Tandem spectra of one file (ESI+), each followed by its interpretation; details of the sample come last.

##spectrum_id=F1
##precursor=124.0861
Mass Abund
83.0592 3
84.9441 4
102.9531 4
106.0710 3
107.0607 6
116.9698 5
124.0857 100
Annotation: Ion formula C6H10N3+; adduct and structure open. A better scan would help confirm this. tR 7.2 min.

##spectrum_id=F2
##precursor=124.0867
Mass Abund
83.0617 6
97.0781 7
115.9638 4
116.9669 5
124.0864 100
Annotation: Ion formula C6H10N3+; adduct and structure open. A better scan would help confirm this. tR 7.2 min.

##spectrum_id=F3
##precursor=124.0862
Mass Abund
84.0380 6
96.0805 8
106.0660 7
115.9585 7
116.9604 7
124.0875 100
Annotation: Tentative composition C6H10N3+. A better scan would help confirm this. tR 7.2 min.

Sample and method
Organism listed for the study: Homo sapiens
Acquired on: maXis
Sample metadata: method: C18 reverse phase, positive ESI, maXis Impact HD; extract: SPE, 100% methanol elution; material: culture supernatant; setting: anaerobic; medium: reinforced clostridial medium
Project: HMP cultures full set
